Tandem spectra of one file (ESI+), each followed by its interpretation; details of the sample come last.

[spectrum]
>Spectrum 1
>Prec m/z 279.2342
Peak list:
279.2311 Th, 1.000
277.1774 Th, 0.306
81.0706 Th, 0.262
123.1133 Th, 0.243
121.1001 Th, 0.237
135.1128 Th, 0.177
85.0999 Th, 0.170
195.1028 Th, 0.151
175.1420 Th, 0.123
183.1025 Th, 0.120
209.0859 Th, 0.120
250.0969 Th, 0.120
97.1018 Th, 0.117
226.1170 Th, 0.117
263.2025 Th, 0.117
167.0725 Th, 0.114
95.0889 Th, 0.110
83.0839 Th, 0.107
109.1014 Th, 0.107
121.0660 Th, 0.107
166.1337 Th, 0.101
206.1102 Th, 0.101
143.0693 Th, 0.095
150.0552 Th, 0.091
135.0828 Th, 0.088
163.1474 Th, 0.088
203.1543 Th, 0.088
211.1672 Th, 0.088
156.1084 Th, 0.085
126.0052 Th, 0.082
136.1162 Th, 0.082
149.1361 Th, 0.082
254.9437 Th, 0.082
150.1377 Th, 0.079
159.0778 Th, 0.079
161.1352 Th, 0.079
Fragments with one fitting formula: 97.1018 C7H13+, 81.0706 C6H9+. RT = 4.7 min

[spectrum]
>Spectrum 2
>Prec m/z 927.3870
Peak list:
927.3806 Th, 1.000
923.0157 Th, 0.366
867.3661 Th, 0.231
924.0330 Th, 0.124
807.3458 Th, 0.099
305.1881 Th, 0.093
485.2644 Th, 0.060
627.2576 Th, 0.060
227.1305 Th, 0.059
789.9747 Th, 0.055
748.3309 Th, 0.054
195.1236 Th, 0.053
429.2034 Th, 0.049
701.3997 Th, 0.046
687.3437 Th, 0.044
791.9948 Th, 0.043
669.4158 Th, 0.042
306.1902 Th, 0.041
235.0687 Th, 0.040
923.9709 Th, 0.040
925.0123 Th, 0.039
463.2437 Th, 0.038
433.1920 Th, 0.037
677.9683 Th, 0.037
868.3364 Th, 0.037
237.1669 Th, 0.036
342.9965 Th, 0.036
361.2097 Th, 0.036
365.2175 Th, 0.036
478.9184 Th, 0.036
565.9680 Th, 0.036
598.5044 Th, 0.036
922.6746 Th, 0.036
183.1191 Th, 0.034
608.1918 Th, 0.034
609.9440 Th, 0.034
Losses from the precursor: C2H4O2 to 867.3661. RT = 5.1 min

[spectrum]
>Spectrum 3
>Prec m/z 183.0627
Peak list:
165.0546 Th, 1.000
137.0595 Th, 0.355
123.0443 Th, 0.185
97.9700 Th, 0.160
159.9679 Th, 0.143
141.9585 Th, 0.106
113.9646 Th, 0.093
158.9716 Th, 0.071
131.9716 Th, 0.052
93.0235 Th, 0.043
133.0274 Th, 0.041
Ion formula C7H12NaO4+; adduct and structure open. Another ion of the same compound would help confirm this. RT = 1.2 min

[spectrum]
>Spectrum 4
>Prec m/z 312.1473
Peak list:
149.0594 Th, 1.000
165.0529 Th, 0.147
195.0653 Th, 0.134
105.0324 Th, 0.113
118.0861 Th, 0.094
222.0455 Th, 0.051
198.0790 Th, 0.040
Fragments with one fitting formula: 118.0861 C5H12NO2+. Formula candidates: C15H23ClN3O2+ (score 0.16, explains 57%). RT = 1.3 min

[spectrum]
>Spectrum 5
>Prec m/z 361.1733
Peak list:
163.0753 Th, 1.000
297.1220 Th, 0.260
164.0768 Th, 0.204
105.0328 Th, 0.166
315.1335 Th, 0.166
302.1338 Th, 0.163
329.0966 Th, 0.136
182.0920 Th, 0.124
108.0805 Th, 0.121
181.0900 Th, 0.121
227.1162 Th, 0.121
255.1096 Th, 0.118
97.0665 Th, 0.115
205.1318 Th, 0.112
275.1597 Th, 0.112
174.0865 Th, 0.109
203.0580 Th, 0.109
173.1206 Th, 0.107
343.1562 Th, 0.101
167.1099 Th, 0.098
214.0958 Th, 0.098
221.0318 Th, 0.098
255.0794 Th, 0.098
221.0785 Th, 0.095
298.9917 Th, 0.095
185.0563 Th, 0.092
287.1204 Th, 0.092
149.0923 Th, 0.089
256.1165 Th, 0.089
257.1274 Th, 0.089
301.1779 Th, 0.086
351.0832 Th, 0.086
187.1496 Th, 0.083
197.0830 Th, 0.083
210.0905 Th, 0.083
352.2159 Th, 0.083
Fragments with one fitting formula: 174.0865 C6H12N3O3+, 108.0805 C7H10N+. RT = 3.7 min

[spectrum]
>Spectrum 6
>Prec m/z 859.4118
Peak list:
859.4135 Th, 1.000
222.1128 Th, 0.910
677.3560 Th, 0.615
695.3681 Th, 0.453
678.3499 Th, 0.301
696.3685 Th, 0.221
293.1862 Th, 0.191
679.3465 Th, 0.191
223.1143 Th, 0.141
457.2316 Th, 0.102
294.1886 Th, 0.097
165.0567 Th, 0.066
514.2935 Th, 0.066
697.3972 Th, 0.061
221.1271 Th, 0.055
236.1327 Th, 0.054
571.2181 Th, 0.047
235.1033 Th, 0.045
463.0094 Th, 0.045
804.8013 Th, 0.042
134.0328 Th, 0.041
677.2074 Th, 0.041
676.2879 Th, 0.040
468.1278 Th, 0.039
Tentative composition C46H59N4O12+. RT = 3.2 min.
Structure candidates for C46H58N4O12 [M+H]+, most likely first: 20% O=C(CCc1ccc(O)c(O)c1)NCCCN(CCCCN(CCCNC(=O)CCc1ccc(O)c(O)c1)C(=O)CCc1ccc(O)c(O)c1)C(=O)CCc1ccc(O)c(O)c1; 80% not listed
Peak formulas, by exact mass: 222.1128 C12H16NO3+; 235.1033 C7H15N4O5+; 293.1862 C16H25N2O3+; 676.2879 C36H42N3O10+; 677.2074 C33H33N4O12+; 678.3499 C35H52NO12+; 859.4135 C46H59N4O12+ precursor

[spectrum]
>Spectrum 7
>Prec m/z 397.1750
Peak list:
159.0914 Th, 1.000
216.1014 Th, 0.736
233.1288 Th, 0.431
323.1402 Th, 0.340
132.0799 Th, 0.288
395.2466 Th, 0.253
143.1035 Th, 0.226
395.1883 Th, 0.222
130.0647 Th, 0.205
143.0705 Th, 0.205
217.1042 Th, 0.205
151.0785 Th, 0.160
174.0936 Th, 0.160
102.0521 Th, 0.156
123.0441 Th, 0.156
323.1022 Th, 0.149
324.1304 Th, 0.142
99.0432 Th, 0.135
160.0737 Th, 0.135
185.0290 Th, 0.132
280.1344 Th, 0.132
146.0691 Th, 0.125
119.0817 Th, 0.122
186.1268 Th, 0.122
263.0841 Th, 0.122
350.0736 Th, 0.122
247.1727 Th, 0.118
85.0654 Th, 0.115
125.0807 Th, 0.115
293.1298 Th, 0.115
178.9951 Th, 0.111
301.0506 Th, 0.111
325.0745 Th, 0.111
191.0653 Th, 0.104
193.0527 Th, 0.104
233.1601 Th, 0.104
C22H25N2O5+; most likely C22H24N2O5 as [M+H]+. No structure assigned. RT = 3.9 min.
Structure candidates for C22H24N2O5 [M+H]+, most likely first: 21% CCOC(=O)C(Cc1cc2ccccc2[nH]1)NC(=O)CCc1ccc(O)c(O)c1; 8% COc1ccc(OC)c(C2CC(c3ccc(C)cc3)=NN2C(=O)CCC(=O)O)c1; 5% COc1cccc(C2CC(c3ccc(C)cc3)=NN2C(=O)CCC(=O)O)c1OC; 66% not listed
Peak formulas, by exact mass: 85.0654 C5H9O+; 99.0432 C5H7O2+; 119.0817 C4H11N2O2+; 123.0441 C7H7O2+; 130.0647 C9H8N+; 132.0799 C9H10N+; 143.0705 C7H11O3+; 159.0914 C10H11N2+; 186.1268 C13H16N+; 191.0653 C6H11N2O5+; 193.0527 C13H7NO+•; 216.1014 C13H14NO2+; 233.1288 C13H17N2O2+; 263.0841 C21H11+; 280.1344 C18H18NO2+; 293.1298 C18H17N2O2+; 323.1022 C18H15N2O4+ (loss of C4H10O); 323.1402 C19H19N2O3+ (loss of C3H6O2)

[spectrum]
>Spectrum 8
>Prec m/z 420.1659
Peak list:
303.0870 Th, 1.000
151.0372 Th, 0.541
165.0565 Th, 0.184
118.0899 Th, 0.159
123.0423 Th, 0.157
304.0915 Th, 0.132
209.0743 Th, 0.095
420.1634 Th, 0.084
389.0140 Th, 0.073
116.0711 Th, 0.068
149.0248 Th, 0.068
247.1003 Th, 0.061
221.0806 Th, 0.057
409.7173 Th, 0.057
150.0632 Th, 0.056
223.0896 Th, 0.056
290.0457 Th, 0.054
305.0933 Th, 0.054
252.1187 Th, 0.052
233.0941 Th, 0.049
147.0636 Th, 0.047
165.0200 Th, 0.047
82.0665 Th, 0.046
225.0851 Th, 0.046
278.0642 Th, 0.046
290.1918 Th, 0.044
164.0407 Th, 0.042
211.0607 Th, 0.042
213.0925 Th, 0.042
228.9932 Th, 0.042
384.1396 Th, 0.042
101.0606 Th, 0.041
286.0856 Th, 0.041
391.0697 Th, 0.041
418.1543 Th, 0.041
C21H26NO8+; most likely C21H25NO8 as [M+H]+. No structure assigned. A better scan would help confirm this. RT = 2.0 min.
Structure candidates for C21H25NO8 [M+H]+, most likely first: 13% CC(C)C(NCc1c(O)cc(O)c2c1OC(c1ccc(O)c(O)c1)C(O)C2)C(=O)O (in silico); 87% not listed
Peak formulas, by exact mass: 101.0606 C5H9O2+; 116.0711 C5H10NO2+; 165.0565 C12H7N+•; 211.0607 C10H11O5+; 221.0806 C12H13O4+; 286.0856 C19H12NO2+; 303.0870 C16H15O6+; 420.1634 C21H26NO8+ precursor

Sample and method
Sample origin: Homo sapiens
Instrument: maXis
Material: feces
Title: Danone fermentation study
